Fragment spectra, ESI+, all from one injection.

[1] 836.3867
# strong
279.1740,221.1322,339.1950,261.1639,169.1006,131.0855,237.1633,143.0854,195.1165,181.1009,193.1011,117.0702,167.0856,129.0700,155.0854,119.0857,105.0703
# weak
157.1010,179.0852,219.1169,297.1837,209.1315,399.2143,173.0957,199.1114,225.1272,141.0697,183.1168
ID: Small ions: 169.1006 C13H13+, 157.1010 C12H13+, 155.0854 C12H11+, 143.0854 C11H11+, 141.0697 C11H9+, 131.0855 C10H11+, 129.0700 C10H9+, 119.0857 C9H11+, 117.0702 C9H9+, 105.0703 C8H9+. No formula scored well. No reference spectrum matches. Observed at 277 s.

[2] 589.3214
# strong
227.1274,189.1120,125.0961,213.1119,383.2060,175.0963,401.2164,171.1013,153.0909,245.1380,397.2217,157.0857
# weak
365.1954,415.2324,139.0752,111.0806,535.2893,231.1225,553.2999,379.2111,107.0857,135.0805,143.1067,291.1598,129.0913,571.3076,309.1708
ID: Small ions: 157.0857 C8H13O3+, 135.0805 C9H11O+, 125.0961 C8H13O+, 111.0806 C7H11O+, 107.0857 C8H11+. No formula scored well. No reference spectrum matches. Observed at 277 s.

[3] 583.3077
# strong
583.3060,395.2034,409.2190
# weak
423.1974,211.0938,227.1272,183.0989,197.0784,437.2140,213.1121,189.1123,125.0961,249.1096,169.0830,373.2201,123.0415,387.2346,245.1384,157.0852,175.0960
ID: Small ions: 125.0961 C8H13O+. No formula scored well. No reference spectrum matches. Observed at 273 s.

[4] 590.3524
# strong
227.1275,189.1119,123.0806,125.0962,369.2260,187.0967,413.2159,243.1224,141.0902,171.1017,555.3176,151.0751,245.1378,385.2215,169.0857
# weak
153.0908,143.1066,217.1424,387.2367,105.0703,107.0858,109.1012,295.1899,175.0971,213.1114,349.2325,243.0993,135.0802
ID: Small ions: 171.1017 C9H15O3+, 143.1066 C8H15O2+, 125.0962 C8H13O+, 123.0806 C8H11O+, 105.0703 C8H9+. No formula scored well. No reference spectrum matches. Observed at 274 s.

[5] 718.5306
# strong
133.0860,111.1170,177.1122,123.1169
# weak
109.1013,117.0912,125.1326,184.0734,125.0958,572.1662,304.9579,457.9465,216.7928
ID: Small ions: 133.0860 C6H13O3+, 125.1326 C9H17+, 123.1169 C9H15+, 117.0912 C6H13O2+, 111.1170 C8H15+, 109.1013 C8H13+. No formula scored well. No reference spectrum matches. Observed at 274 s.

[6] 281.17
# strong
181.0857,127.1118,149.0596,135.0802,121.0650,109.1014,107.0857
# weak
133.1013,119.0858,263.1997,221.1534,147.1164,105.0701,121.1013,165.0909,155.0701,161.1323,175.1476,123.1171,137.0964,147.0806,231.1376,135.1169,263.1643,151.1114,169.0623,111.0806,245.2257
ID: Small ions: 161.1323 C12H17+, 133.1013 C10H13+, 127.1118 C8H15O+, 121.1013 C9H13+, 121.0650 C8H9O+, 119.0858 C9H11+, 109.1014 C8H13+, 107.0857 C8H11+, 105.0701 C8H9+. No formula scored well. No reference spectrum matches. Observed at 279 s.

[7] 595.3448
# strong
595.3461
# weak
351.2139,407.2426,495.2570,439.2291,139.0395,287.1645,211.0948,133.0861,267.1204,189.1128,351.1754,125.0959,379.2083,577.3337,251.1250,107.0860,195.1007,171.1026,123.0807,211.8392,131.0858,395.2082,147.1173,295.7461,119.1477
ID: Small ions: 139.0395 C7H7O3+, 133.0861 C6H13O3+, 125.0959 C8H13O+, 123.0807 C8H11O+, 107.0860 C8H11+. No formula scored well. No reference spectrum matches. Observed at 280 s.

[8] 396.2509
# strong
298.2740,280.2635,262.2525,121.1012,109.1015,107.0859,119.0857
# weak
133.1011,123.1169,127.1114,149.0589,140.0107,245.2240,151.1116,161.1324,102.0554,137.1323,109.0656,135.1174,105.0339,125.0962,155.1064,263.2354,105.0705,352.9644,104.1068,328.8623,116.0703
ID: Small ions: 161.1324 C12H17+, 155.1064 C9H15O2+, 151.1116 C10H15O+, 137.1323 C10H17+, 135.1174 C10H15+, 133.1011 C10H13+, 125.0962 C8H13O+, 123.1169 C9H15+, 121.1012 C9H13+, 119.0857 C9H11+, 109.1015 C8H13+, 107.0859 C8H11+, 105.0705 C8H9+, 102.0554 C4H8NO2+. No formula scored well. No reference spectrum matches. Observed at 274 s.

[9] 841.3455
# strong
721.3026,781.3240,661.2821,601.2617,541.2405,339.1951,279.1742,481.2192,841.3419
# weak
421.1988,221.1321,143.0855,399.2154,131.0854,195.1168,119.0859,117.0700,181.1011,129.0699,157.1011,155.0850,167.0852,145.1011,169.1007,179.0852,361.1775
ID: Small ions: 143.0855 C11H11+. No formula scored well. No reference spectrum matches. Observed at 278 s.

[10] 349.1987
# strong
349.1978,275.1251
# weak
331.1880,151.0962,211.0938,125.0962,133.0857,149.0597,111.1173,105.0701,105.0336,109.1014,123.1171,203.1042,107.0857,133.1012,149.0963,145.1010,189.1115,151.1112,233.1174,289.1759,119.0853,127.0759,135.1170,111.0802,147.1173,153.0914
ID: Small ions: 153.0914 C9H13O2+, 149.0963 C10H13O+, 147.1173 C11H15+, 145.1010 C11H13+, 135.1170 C10H15+, 133.1012 C10H13+, 133.0857 C6H13O3+, 127.0759 C7H11O2+, 125.0962 C8H13O+, 123.1171 C9H15+, 119.0853 C9H11+, 111.1173 C8H15+, 111.0802 C7H11O+, 109.1014 C8H13+, 107.0857 C8H11+, 105.0701 C8H9+. No formula scored well. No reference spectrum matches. Observed at 277 s.

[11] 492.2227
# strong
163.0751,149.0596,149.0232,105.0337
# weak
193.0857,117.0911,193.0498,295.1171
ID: Small ions: 117.0911 C6H13O2+. No formula scored well. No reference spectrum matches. Observed at 277 s.

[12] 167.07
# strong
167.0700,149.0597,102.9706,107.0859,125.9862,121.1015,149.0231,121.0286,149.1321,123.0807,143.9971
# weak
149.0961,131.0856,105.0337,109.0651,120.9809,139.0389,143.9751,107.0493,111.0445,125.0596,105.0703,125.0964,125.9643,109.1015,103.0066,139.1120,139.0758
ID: Small ions: 139.0758 C8H11O2+, 139.0389 C7H7O3+, 125.0596 C7H9O2+, 123.0807 C8H11O+, 111.0445 C6H7O2+, 109.0651 C7H9O+, 107.0859 C8H11+, 107.0493 C7H7O+, 105.0703 C8H9+. No formula scored well. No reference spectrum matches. Observed at 279 s.

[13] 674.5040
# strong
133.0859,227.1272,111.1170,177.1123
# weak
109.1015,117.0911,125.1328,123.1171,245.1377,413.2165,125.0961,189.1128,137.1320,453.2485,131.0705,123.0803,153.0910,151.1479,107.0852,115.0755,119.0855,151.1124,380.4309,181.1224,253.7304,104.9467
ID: Small ions: 133.0859 C6H13O3+, 125.1328 C9H17+, 123.1171 C9H15+, 117.0911 C6H13O2+, 111.1170 C8H15+, 109.1015 C8H13+. No formula scored well. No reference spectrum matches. Observed at 280 s.

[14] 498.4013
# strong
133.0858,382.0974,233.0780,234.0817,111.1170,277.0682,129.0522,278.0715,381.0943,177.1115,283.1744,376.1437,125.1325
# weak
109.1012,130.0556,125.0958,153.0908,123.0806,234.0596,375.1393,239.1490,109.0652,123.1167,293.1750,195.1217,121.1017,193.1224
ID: Small ions: 133.0858 C6H13O3+, 125.1325 C9H17+, 111.1170 C8H15+, 109.1012 C8H13+. No formula scored well. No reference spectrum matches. Observed at 277 s.

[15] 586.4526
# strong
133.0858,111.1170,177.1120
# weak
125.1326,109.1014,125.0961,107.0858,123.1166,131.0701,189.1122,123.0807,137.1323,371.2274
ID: Small ions: 133.0858 C6H13O3+, 125.1326 C9H17+, 125.0961 C8H13O+, 111.1170 C8H15+, 109.1014 C8H13+, 107.0858 C8H11+. No formula scored well. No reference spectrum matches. Observed at 277 s.

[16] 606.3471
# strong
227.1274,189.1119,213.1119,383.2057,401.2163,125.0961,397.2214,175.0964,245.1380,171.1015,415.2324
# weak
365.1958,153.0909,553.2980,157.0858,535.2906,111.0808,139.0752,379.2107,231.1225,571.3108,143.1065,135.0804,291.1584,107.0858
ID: Small ions: 171.1015 C9H15O3+, 157.0858 C8H13O3+, 125.0961 C8H13O+, 111.0808 C7H11O+. No formula scored well. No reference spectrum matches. Observed at 275 s.

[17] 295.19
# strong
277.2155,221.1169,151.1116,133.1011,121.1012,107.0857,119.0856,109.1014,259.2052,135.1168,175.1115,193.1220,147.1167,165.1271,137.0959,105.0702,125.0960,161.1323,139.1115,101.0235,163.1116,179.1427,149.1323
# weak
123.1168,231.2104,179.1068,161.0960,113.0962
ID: Small ions: 163.1116 C11H15O+, 161.1323 C12H17+, 151.1116 C10H15O+, 149.1323 C11H17+, 147.1167 C11H15+, 139.1115 C9H15O+, 137.0959 C9H13O+, 135.1168 C10H15+, 133.1011 C10H13+, 125.0960 C8H13O+, 123.1168 C9H15+, 121.1012 C9H13+, 119.0856 C9H11+, 113.0962 C7H13O+, 109.1014 C8H13+, 107.0857 C8H11+, 105.0702 C8H9+, 101.0235 C4H5O3+. No formula scored well. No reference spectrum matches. Observed at 279 s.

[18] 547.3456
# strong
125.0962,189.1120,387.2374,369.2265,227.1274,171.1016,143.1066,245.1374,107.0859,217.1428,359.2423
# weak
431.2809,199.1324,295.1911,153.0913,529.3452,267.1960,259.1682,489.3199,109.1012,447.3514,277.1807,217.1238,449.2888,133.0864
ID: Small ions: 171.1016 C9H15O3+, 153.0913 C9H13O2+, 143.1066 C8H15O2+, 125.0962 C8H13O+, 107.0859 C8H11+. No formula scored well. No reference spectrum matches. Observed at 278 s.

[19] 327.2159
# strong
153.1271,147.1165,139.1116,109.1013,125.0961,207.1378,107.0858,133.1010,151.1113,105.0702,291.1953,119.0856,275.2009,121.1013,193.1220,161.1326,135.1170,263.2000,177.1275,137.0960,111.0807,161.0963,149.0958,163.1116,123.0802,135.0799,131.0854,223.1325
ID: Small ions: 163.1116 C11H15O+, 161.1326 C12H17+, 153.1271 C10H17O+, 149.0958 C10H13O+, 147.1165 C11H15+, 139.1116 C9H15O+, 137.0960 C9H13O+, 135.1170 C10H15+, 133.1010 C10H13+, 131.0854 C10H11+, 125.0961 C8H13O+, 123.0802 C8H11O+, 121.1013 C9H13+, 119.0856 C9H11+, 111.0807 C7H11O+, 109.1013 C8H13+, 107.0858 C8H11+, 105.0702 C8H9+. No formula scored well. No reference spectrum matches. Observed at 279 s.

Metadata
Organisms in the study include: Homo sapiens, Felis catus
Acquired on: qExactive
Sample: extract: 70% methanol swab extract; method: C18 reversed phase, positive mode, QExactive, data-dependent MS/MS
Study: Fermentation Festival Samples GNPS
